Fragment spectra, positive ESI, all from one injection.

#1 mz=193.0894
# TALL (above 40% of base peak)
131.0704 [C6H11O3+ loss of C2H6S]
# MEDIUM (10-40%)
103.0390 [C4H7O3+ loss of C4H10S] 175.0816 193.0915 [C8H17O3S+ (precursor)]
# SHORT (below 10%)
57.0338 [C3H5O+] 59.0494 [C3H7O+] 71.0492 [C4H7O+] 79.0213 99.0443 [C5H7O2+ loss of C3H10OS] 113.0597 [C6H9O2+ loss of C2H8OS] 139.0181 165.0339 175.0184
-> Tentative composition C8H17O3S+. Confidence 0.87. Elutes at 6.4 min.

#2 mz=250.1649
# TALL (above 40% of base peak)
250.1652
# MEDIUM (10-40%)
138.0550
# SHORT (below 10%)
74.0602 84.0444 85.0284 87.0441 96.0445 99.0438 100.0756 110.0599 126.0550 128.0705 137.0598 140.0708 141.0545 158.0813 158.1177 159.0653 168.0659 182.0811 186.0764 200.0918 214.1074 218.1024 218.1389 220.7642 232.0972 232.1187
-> Neutral losses: CH4O to 218.1389. By mass alone: 158.1177 C8H16NO2+, 100.0756 C5H10NO+, 87.0441 C4H7O2+, 74.0602 C3H8NO+. Formula: undetermined. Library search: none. Elutes at 6.5 min.

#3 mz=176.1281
# TALL (above 40% of base peak)
74.0601 [C3H8NO+] 84.0444 [C4H6NO+ loss of C4H12O2] 116.0706 [C5H10NO2+ loss of C3H8O] 118.0863 [C5H12NO2+ loss of C3H6O] 144.1020 [C7H14NO2+ loss of CH4O] 176.1282 [C8H18NO3+ (precursor)]
# MEDIUM (10-40%)
82.0651 [C5H8N+ loss of C3H10O3] 97.0076 98.0601 [C5H8NO+ loss of C3H10O2] 100.0758 [C5H10NO+ loss of C3H8O2] 102.0549 [C4H8NO2+ loss of C4H10O] 117.0547 [C5H9O3+ loss of C3H9N] 126.0914 [C7H12NO+ loss of CH6O2] 130.0863 [C6H12NO2+ loss of C2H6O] 144.0656 158.0811 159.0653
# SHORT (below 10%)
72.0444 [C3H6NO+] 84.0809 [C5H10N+ loss of C3H8O3] 88.0394 [C3H6NO2+ loss of C5H12O] 88.0757 [C4H10NO+ loss of C4H8O2] 99.0440 [C5H7O2+ loss of C3H11NO] 113.0596 [C6H9O2+ loss of C2H9NO] 116.0343 126.0553 134.0812 [C5H12NO3+ loss of C3H6] 141.0910 [C8H13O2+ loss of H2O + NH3] 158.1177 [C8H16NO2+ loss of H2O]
-> Likely formula C8H17NO3 ([M+H]+, ion C8H18NO3+). Confidence 0.86. Elutes at 6.5 min.

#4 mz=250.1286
# TALL (above 40% of base peak)
138.0550 [C7H8NO2+] 168.0658 [C8H10NO3+ loss of C2H10O3] 218.1026 [C9H16NO5+ loss of CH4O] 232.1189 [C10H18NO5+ loss of H2O] 250.1286 [C10H20NO6+ (precursor)]
# MEDIUM (10-40%)
84.0445 [C4H6NO+] 85.0285 [C4H5O2+] 87.0441 [C4H7O2+] 104.1071 [C5H14NO+] 111.0444 [C6H7O2+] 117.0547 [C5H9O3+] 126.0550 [C6H8NO2+] 130.0862 [C6H12NO2+] 140.0708 [C7H10NO2+] 158.0814 [C7H12NO3+ loss of C3H8O3] 158.1178 [C8H16NO2+ loss of C2H4O4] 159.0654 [C7H11O4+ loss of C3H9NO2] 176.0922 [C7H14NO4+ loss of C3H6O2] 182.0815 [C9H12NO3+ loss of CH8O3] 186.0763 [C8H12NO4+ loss of C2H8O2] 200.0919 [C9H14NO4+ loss of CH6O2] 214.1077 [C10H16NO4+ loss of 2 H2O] 220.7590 232.0972 234.0566
# SHORT (below 10%)
98.0598 [C5H8NO+] 129.0548 [C6H9O3+] 186.9379
-> Likely formula C10H19NO6 ([M+H]+, ion C10H20NO6+). Confidence 0.88. Elutes at 6.3 min.

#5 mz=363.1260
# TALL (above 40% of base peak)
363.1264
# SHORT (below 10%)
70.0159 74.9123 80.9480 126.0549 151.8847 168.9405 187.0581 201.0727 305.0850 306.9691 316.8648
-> Tentative composition C13H24NaO10+. Elutes at 6.4 min.

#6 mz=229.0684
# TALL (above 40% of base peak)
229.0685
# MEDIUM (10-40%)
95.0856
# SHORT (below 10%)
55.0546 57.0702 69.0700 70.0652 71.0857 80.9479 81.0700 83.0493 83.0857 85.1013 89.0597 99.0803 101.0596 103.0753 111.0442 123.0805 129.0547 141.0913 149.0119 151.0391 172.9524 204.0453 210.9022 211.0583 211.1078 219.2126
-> Neutral losses: H2O to 211.0583. By mass alone: 129.0547 C6H9O3+, 103.0753 C5H11O2+, 101.0596 C5H9O2+, 99.0803 C6H11O+, 89.0597 C4H9O2+, 83.0493 C5H7O+, 71.0857 C5H11+, 70.0652 C4H8N+, 69.0700 C5H9+, 57.0702 C4H9+, 55.0546 C4H7+. Commonly read as 89.0597 (polyethylene glycol unit), 70.0652 (proline immonium), though other structures fit. Formula: undetermined. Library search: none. Elutes at 6.3 min.

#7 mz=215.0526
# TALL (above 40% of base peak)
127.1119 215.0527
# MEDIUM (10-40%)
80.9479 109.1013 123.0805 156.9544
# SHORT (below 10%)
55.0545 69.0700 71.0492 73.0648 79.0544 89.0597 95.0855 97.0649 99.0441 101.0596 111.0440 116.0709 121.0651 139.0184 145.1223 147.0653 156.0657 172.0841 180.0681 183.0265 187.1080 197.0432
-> Likely formula C7H12O6 ([M+Na]+, ion C7H12NaO6+). Elutes at 6.4 min.

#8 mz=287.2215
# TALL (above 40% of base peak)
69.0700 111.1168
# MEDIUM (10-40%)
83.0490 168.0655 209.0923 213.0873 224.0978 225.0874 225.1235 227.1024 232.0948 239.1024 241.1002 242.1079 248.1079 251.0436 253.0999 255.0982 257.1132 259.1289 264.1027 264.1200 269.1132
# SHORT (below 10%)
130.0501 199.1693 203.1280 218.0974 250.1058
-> Tentatively 2,2,4-Trimethyl-1,3-pentadienol diisobutyrate, CC(C)C(=O)OCC(C)(C)C(OC(=O)C(C)C)C(C)C (C16H30O4, [M+H]+). Elutes at 6.4 min.

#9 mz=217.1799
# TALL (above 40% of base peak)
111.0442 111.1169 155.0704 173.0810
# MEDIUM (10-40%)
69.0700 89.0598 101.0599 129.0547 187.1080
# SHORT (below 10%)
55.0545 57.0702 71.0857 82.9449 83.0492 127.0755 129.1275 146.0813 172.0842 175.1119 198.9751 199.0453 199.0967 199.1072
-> Likely formula C12H24O3 ([M+H]+, ion C12H25O3+). Elutes at 6.3 min.

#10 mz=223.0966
# TALL (above 40% of base peak)
149.0234 [C8H5O3+ loss of C4H10O]
# MEDIUM (10-40%)
164.9206 177.0547 [C10H9O3+ loss of C2H6O]
# SHORT (below 10%)
127.1118 139.0391 145.0497 187.0181
-> [M+H]+ of C12H14O4, probably Diethyl phthalate, CCOC(=O)c1ccccc1C(=O)OCC. Confidence 0.76. Elutes at 6.4 min.
Chance of each structure for C12H14O4 [M+H]+: 76% Diethyl phthalate, CCOC(=O)c1ccccc1C(=O)OCC; 24% not listed

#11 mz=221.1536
# TALL (above 40% of base peak)
111.0805 [C7H11O+] 137.0962 [C9H13O+ loss of C5H8O] 161.0961 [C11H13O+ loss of C3H8O] 165.0911 [C10H13O2+ loss of C4H8] 175.0868 175.1482 [C13H19+ loss of CH2O2] 189.0339 193.1588 [C13H21O+ loss of CO] 221.1536 [C14H21O2+ (precursor)]
# MEDIUM (10-40%)
57.0702 [C4H9+] 79.0213 87.0442 [C4H7O2+] 109.1014 [C8H13+] 119.0858 [C9H11+] 121.0650 [C8H9O+] 133.1015 [C10H13+ loss of C4H8O2] 135.0806 [C9H11O+ loss of C5H10O] 147.0235 151.1121 [C10H15O+ loss of C4H6O] 153.0911 [C9H13O2+ loss of C5H8] 158.0601 159.0653 161.0393 171.0233 191.0494 203.1131 203.1433 [C14H19O+ loss of H2O] 207.0447
-> Likely formula C14H20O2 ([M+H]+, ion C14H21O2+). Confidence 0.87. Elutes at 6.3 min.

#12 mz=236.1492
# TALL (above 40% of base peak)
236.1497 [C10H22NO5+ (precursor)]
# MEDIUM (10-40%)
138.0551 [C7H8NO2+ loss of C3H14O3]
# SHORT (below 10%)
58.0654 [C3H8N+] 60.0446 [C2H6NO+] 60.0812 80.9480 84.0444 [C4H6NO+] 87.0440 [C4H7O2+] 96.0445 [C5H6NO+] 98.0602 [C5H8NO+] 100.1121 [C6H14N+] 103.0392 104.1069 [C5H14NO+] 116.0707 [C5H10NO2+] 126.0551 [C6H8NO2+] 128.0230 144.0657 144.1023 [C7H14NO2+ loss of C3H8O3] 158.0817 159.0654 [C7H11O4+ loss of C3H11NO] 168.0656 176.0918 186.0763 200.0915 204.0869 204.1233 218.1027 218.8789
-> Tentative composition C10H22NO5+. The call may need more than this one scan. Confidence 0.68. Elutes at 6.3 min.
Chance of each structure for C10H21NO5 [M]+: 30% C[N+](C)(C)C(CCOCC(O)CO)C(=O)[O-]; 70% not listed

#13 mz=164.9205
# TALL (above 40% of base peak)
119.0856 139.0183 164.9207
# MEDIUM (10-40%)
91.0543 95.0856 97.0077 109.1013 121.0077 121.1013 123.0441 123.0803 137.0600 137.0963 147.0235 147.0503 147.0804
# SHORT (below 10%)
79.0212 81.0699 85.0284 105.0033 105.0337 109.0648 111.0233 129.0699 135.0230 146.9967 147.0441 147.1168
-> Formula: undetermined. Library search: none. Elutes at 6.4 min.

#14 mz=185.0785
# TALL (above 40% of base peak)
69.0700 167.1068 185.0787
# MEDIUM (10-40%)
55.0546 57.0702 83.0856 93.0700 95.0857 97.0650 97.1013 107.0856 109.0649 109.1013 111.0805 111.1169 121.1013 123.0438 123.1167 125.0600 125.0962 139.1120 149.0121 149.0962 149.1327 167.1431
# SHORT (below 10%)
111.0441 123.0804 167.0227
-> Tentative composition C7H14NaO4+. Elutes at 6.3 min.

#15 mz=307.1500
# TALL (above 40% of base peak)
307.1497 [C12H23N2O7+ (precursor)]
# MEDIUM (10-40%)
142.9385 164.9205 193.0967 [C10H13N2O2+] 194.0811 [C10H12NO3+] 216.7983 235.1075 [C12H15N2O3+ loss of H8O4] 253.1179 [C12H17N2O4+ loss of 3 H2O] 271.1291 [C12H19N2O5+ loss of 2 H2O] 289.1395 [C12H21N2O6+ loss of H2O]
# SHORT (below 10%)
74.0600 [C3H8NO+] 80.9479 84.0443 [C4H6NO+] 128.0709 [C6H10NO2+] 129.0518 133.1016 [C10H13+] 135.0442 [C8H7O2+] 136.0750 [C8H10NO+] 152.0704 [C8H10NO2+] 157.2034 159.0805 [C11H11O+] 176.0703 [C10H10NO2+] 187.0574 212.0928 [C10H14NO4+ loss of C2H9NO3] 226.0192 245.0597 289.1196 291.8236
-> Likely formula C12H22N2O7 ([M+H]+, ion C12H23N2O7+). Confidence 0.82. Elutes at 6.3 min.

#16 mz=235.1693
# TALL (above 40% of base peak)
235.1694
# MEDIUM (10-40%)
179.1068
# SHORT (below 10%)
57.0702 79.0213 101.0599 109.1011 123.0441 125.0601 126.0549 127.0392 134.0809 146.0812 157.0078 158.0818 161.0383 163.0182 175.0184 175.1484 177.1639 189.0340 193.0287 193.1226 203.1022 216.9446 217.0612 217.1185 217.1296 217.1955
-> Likely formula C15H22O2 ([M+H]+, ion C15H23O2+). Elutes at 6.4 min.

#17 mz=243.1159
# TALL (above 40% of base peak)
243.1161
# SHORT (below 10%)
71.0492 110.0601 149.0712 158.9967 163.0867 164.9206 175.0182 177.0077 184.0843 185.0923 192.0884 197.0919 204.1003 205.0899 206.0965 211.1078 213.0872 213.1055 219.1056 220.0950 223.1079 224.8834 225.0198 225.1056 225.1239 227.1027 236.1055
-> Neutral losses: H2O to 225.1056, CH2O to 213.1055. By mass alone: 110.0601 C6H8NO+, 71.0492 C4H7O+. Formula: undetermined. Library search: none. Elutes at 6.4 min.

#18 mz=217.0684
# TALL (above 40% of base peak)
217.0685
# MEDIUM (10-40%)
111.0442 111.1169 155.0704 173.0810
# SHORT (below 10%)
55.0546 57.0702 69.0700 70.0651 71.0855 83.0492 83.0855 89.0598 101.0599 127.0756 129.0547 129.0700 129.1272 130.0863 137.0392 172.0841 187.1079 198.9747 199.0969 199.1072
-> Tentative composition C7H14NaO6+. This ion alone may not settle the call. Elutes at 6.4 min.

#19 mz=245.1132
# TALL (above 40% of base peak)
245.1138 [C10H17N2O5+ (precursor)]
# MEDIUM (10-40%)
186.1001 230.0899 [C9H14N2O5+•]
# SHORT (below 10%)
57.0702 [C4H9+] 72.0809 [C4H10N+] 80.9479 87.0442 [C4H7O2+] 97.0286 [C5H5O2+] 109.0651 [C7H9O+] 115.0390 [C5H7O3+] 129.1026 [C6H13N2O+] 133.0497 [C5H9O4+] 137.0715 [C7H9N2O+] 164.9832 165.0338 170.0810 [C8H12NO3+ loss of C2H5NO2] 171.1014 [C9H15O3+ loss of CH2N2O2] 181.0976 [C9H13N2O2+ loss of CH2O2 + H2O] 182.9934 184.0851 187.0576 197.0927 [C9H13N2O3+ loss of CH4O2] 199.1079 [C9H15N2O3+ loss of CH2O2] 209.0925 [C10H13N2O3+ loss of 2 H2O] 213.0365 213.1238 227.0917 227.1034 [C10H15N2O4+ loss of H2O]
-> Tentatively palythine, COC1C(=N)CC(O)(CO)CC1=NCC(=O)O (C10H16N2O5, [M+H]+). Confidence 0.67. Elutes at 6.5 min.
Chance of each structure for C10H16N2O5 [M+H]+: 67% palythine, COC1C(=N)CC(O)(CO)CC1=NCC(=O)O; 33% not listed

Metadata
Source given for the study: environmental samples
Extract: PPL solid-phase extraction
Method: laboratory 24
Material: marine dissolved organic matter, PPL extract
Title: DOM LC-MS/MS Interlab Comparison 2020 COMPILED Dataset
